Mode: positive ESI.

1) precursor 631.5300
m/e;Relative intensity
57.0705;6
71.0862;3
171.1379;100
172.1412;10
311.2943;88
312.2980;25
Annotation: Fragments with one fitting formula: 57.0705 C4H9+. Observed at 9.6 min.

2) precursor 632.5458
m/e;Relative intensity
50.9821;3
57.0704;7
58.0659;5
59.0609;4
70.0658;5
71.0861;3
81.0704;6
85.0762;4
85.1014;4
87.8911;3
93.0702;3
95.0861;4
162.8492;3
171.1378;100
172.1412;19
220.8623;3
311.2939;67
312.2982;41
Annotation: Fragments with one fitting formula: 81.0704 C6H9+, 70.0658 C4H8N+, 58.0659 C3H8N+, 57.0704 C4H9+. Observed at 9.6 min.

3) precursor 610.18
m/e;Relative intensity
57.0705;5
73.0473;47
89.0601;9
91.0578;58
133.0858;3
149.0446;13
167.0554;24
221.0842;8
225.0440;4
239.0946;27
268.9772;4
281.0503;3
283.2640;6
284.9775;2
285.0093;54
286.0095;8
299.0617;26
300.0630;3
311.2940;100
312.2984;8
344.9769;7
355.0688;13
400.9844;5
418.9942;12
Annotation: Reads as siloxane background ion. Observed at 9.7 min.

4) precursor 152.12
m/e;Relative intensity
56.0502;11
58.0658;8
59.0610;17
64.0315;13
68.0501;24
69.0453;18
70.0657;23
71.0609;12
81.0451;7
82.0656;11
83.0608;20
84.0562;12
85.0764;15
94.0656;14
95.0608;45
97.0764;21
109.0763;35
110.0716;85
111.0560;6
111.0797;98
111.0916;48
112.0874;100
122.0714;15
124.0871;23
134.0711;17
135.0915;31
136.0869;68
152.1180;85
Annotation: Fragments with one fitting formula: 136.0869 C7H10N3+, 135.0915 C8H11N2+, 124.0871 C6H10N3+, 122.0714 C6H8N3+, 111.0916 C6H11N2+, 110.0716 C5H8N3+, 109.0763 C6H9N2+, 97.0764 C5H9N2+, 95.0608 C5H7N2+, 94.0656 C6H8N+, 85.0764 C4H9N2+, 83.0608 C4H7N2+, 82.0656 C5H8N+, 81.0451 C4H5N2+, 71.0609 C3H7N2+, 70.0657 C4H8N+, 69.0453 C3H5N2+, 68.0501 C4H6N+, 59.0610 C2H7N2+, 58.0658 C3H8N+, 56.0502 C3H6N+. Possible markers: 110.0716 (histidine immonium), 70.0657 (proline immonium). Observed at 9.7 min.

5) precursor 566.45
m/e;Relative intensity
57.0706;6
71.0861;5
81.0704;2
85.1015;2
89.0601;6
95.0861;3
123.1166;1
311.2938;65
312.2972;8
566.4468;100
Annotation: Fragments with one fitting formula: 89.0601 C4H9O2+, 71.0861 C5H11+, 57.0706 C4H9+. Observed at 9.6 min.

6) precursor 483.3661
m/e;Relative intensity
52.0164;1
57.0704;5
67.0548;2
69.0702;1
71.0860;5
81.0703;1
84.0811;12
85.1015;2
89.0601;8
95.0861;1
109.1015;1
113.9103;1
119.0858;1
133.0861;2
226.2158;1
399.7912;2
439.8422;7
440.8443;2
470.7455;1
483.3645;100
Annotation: Fragments with one fitting formula: 119.0858 C9H11+, 109.1015 C8H13+, 95.0861 C7H11+, 89.0601 C4H9O2+, 85.1015 C6H13+, 84.0811 C5H10N+, 81.0703 C6H9+, 71.0860 C5H11+, 69.0702 C5H9+, 67.0548 C5H7+, 57.0704 C4H9+. Possible markers: 89.0601 (polyethylene glycol unit), 84.0811 (lysine or pipecolate immonium). Observed at 9.7 min.

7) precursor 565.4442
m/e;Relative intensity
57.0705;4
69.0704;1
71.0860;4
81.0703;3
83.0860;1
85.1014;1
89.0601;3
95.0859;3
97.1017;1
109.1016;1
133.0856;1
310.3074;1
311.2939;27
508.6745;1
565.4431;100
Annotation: Fragments with one fitting formula: 95.0859 C7H11+, 89.0601 C4H9O2+, 81.0703 C6H9+, 71.0860 C5H11+, 57.0705 C4H9+. Observed at 9.6 min.

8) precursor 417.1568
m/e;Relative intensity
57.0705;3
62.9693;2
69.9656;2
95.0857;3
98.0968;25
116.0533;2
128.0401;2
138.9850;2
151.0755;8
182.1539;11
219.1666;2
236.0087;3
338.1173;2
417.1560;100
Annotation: Fragments with one fitting formula: 98.0968 C6H12N+, 95.0857 C7H11+, 57.0705 C4H9+. Observed at 9.7 min.

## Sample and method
Sample origin: Euphorbiaceae
Mass spectrometer: Q-Exactive Plus
Study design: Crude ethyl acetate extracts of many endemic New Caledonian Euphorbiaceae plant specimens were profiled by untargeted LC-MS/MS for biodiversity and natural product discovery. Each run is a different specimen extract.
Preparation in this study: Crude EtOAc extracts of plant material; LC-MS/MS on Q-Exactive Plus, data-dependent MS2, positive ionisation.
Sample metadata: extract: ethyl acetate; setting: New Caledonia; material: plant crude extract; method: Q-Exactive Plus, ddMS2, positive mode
Title: New Caledonian Euphorbiaceae part2
MassIVE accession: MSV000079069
